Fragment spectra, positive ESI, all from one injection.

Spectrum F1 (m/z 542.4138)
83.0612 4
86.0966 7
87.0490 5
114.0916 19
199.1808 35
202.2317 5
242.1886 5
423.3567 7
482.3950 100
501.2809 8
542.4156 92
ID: Ion formula probably C29H56N3O6+. This scan alone may not settle the call. Retention time: 286 s.
Peaks: 542.4156 C29H56N3O6+ (precursor); 482.3950 C27H52N3O4+; 423.3567 C25H47N2O3+; 199.1808 C11H23N2O+; 114.0916 C6H12NO+; 86.0966 C5H12N+

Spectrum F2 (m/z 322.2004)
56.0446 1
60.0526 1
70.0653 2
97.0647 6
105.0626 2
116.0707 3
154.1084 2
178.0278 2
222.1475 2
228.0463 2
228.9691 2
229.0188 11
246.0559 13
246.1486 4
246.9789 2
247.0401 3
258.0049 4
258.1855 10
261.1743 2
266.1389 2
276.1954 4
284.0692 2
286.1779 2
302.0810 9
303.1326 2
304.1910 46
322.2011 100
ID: Ion C18H28NO4+, likely [M+H]+ of C18H27NO4; structure open. Retention time: 153 s.
Ranked candidates for C18H27NO4 [M+H]+: 4-(10-carboxydecylamino)benzoic acid, O=C(O)CCCCCCCCCCNc1ccc(C(=O)O)cc1: 14%; something else: 86%
Peaks: 322.2011 C18H28NO4+ (precursor); 304.1910 C18H26NO3+; 276.1954 C17H26NO2+; 266.1389 C14H20NO4+; 258.1855 C17H24NO+; 246.1486 C15H20NO2+; 116.0707 C5H10NO2+; 97.0647 C6H9O+; 70.0653 C4H8N+

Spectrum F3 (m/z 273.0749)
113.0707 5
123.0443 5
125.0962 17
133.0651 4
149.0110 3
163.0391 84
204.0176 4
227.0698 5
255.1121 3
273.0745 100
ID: [M+H]+ of C15H12O5; a weak lead is butein, O=C(C=Cc1ccc(O)c(O)c1)c1ccc(O)cc1O or something close to it. Retention time: 204 s.
Ranked candidates for C15H12O5 [M+H]+: butein, O=C(C=Cc1ccc(O)c(O)c1)c1ccc(O)cc1O: 16%; something else: 84%
Peaks: 273.0745 C15H13O5+ (precursor); 227.0698 C14H11O3+; 163.0391 C9H7O3+; 133.0651 C9H9O+; 123.0443 C7H7O2+

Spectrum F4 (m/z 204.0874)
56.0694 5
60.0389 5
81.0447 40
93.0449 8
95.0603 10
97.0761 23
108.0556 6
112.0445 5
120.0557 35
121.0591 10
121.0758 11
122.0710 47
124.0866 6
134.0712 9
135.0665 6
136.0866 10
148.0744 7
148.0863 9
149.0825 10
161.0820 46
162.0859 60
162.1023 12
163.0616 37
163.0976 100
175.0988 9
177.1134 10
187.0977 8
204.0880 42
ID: Precursor loses HNCO to 161.0820. By mass alone: 161.0820 C8H9N4+, 149.0825 C7H9N4+, 148.0863 C8H10N3+, 136.0866 C7H10N3+, 135.0665 C6H7N4+, 134.0712 C7H8N3+, 124.0866 C6H10N3+, 122.0710 C6H8N3+, 121.0758 C7H9N2+, 120.0557 C6H6N3+, 108.0556 C5H6N3+, 97.0761 C5H9N2+, 95.0603 C5H7N2+, 93.0449 C5H5N2+, 81.0447 C4H5N2+. No confident formula. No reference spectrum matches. Retention time: 662 s.

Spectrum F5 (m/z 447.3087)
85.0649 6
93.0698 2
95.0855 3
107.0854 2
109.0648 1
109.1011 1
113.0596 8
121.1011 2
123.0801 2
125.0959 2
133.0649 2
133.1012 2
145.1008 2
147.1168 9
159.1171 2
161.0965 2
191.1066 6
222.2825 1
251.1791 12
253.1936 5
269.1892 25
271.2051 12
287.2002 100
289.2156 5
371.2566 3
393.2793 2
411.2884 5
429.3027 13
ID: Ion C27H43O5+, likely [M+H]+ of C27H42O5; structure open. Class: Steroids and steroid derivatives. Retention time: 276 s.
Peaks: 411.2884 C27H39O3+; 289.2156 C19H29O2+; 287.2002 C19H27O2+; 271.2051 C19H27O+; 269.1892 C19H25O+; 191.1066 C12H15O2+; 147.1168 C11H15+; 113.0596 C6H9O2+; 85.0649 C5H9O+

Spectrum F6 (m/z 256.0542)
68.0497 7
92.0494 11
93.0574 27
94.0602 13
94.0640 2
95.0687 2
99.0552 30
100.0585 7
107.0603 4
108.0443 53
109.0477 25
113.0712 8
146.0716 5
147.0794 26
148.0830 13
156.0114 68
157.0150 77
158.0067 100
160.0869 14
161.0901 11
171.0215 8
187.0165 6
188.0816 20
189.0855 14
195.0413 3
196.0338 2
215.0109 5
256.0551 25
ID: Ion formula probably C10H12N3O3S+. The selected precursor is its M+2 isotope peak. Retention time: 239 s.

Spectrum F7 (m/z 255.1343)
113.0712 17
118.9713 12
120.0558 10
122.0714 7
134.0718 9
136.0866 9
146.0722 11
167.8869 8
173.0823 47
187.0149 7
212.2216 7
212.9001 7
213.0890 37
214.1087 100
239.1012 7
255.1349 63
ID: Ion formula probably C13H15N6+. Retention time: 662 s.
Peaks: 255.1349 C13H15N6+ (precursor); 214.1087 C11H12N5+; 213.0890 C10H9N6+; 173.0823 C9H9N4+; 146.0722 C8H8N3+; 136.0866 C7H10N3+; 134.0718 C7H8N3+; 122.0714 C6H8N3+; 120.0558 C6H6N3+

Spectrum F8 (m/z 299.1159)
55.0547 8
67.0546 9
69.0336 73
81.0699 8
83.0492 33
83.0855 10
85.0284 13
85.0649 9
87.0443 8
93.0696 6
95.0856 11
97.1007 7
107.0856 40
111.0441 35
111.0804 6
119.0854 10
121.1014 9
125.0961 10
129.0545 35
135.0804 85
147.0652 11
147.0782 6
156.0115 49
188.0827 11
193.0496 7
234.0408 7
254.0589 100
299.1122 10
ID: Precursor loses C2H7N to 254.0589. By mass alone: 147.0652 C6H11O4+, 135.0804 C9H11O+, 129.0545 C6H9O3+, 125.0961 C8H13O+, 121.1014 C9H13+, 119.0854 C9H11+, 111.0804 C7H11O+, 111.0441 C6H7O2+, 107.0856 C8H11+, 97.1007 C7H13+, 95.0856 C7H11+, 93.0696 C7H9+, 87.0443 C4H7O2+, 85.0649 C5H9O+, 85.0284 C4H5O2+, 83.0855 C6H11+, 83.0492 C5H7O+, 81.0699 C6H9+, 69.0336 C4H5O+, 67.0546 C5H7+, 55.0547 C4H7+. Tentative formulas, best first: C12H19N4O3S+ (93% of fragment height). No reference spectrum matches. Retention time: 239 s.

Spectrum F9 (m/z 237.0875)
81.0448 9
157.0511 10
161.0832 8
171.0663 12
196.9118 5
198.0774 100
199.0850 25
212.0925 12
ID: Tentative formulas, best first: C12H9N6+ (74% of fragment height). If C12H9N6+: main product ions: 198.0774 C10H8N5+, 171.0663 C9H7N4+, 157.0511 C8H5N4+, 81.0448 C4H5N2+. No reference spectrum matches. Retention time: 685 s.

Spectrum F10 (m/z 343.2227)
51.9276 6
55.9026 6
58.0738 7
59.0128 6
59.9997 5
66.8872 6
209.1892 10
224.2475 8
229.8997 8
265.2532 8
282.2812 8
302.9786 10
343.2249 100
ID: Ion formula probably C20H32NaO3+. This ion alone may not settle the call. Retention time: 382 s.

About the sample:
Species: Ceratotherium simum
Instrument: Q Exactive
Method: LC-MS/MS, Q Exactive, DDA
Extract: 50% methanol
Material: feces
Data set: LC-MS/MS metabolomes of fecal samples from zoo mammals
